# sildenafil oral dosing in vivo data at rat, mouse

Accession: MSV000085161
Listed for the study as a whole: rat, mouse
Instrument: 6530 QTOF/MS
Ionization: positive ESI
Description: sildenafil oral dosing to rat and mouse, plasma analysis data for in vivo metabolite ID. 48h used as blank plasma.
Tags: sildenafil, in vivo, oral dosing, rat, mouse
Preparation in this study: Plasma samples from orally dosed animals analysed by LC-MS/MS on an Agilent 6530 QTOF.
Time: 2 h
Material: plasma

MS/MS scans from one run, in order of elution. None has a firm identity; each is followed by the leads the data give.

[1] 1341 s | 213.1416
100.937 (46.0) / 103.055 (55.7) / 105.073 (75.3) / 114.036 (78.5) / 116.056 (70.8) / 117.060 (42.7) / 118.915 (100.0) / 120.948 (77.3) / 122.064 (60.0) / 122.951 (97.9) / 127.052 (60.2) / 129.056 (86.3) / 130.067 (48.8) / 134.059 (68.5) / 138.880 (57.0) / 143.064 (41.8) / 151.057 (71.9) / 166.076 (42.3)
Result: Unassigned.

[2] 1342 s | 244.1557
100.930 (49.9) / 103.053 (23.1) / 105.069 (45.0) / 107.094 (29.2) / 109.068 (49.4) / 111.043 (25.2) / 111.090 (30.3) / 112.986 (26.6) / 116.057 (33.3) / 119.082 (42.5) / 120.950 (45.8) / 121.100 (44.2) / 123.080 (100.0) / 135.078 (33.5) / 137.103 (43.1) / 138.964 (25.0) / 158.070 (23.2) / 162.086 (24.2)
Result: Not annotated.

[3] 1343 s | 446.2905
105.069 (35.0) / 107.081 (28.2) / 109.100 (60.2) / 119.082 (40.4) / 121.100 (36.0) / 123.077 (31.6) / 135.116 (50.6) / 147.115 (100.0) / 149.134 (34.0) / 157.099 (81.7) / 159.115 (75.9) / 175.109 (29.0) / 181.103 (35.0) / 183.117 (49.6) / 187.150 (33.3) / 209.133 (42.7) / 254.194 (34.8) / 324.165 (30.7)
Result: Ion formula probably C26H40NO5+. Much of the strong signal is not assigned to this ion.

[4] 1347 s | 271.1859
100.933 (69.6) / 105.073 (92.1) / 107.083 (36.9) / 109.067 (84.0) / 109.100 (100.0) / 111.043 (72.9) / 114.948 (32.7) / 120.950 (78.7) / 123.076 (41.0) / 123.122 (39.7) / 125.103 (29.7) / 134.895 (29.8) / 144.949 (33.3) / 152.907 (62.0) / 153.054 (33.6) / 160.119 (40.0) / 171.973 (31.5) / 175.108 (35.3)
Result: No confident match or formula.

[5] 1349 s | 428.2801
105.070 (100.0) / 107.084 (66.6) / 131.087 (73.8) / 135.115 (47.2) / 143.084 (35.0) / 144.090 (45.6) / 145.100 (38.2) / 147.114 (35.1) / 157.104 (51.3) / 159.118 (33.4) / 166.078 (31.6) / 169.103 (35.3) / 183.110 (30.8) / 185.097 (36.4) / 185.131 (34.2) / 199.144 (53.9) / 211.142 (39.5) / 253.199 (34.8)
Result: Ion formula probably C26H38NO4+. This ion alone may not settle the call. Much of the strong signal is not assigned to this ion.

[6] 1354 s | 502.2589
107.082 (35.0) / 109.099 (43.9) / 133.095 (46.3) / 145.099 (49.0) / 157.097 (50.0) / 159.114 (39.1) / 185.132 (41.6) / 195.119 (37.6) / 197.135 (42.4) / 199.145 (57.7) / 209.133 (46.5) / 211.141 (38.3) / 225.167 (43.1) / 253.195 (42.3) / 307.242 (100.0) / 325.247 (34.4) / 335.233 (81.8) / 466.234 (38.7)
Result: Fragments with one fitting formula: 107.082 C3H11N2O2+.

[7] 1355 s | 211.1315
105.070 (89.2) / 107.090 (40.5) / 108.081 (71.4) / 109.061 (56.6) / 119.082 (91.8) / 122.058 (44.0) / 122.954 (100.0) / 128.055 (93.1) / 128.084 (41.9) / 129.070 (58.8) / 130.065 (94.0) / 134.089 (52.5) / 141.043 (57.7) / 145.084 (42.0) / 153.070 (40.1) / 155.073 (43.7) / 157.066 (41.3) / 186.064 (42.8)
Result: Fragments with one fitting formula: 105.070 C8H9+.

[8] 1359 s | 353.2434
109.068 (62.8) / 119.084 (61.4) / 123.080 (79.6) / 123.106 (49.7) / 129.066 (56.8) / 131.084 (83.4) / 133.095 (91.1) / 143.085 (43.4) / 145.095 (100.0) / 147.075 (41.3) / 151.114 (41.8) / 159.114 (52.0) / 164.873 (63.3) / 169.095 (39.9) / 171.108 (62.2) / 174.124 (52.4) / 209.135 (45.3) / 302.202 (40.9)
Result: Fragments with one fitting formula: 174.124 C7H16N3O2+, 143.085 C11H11+, 129.066 C5H9N2O2+.
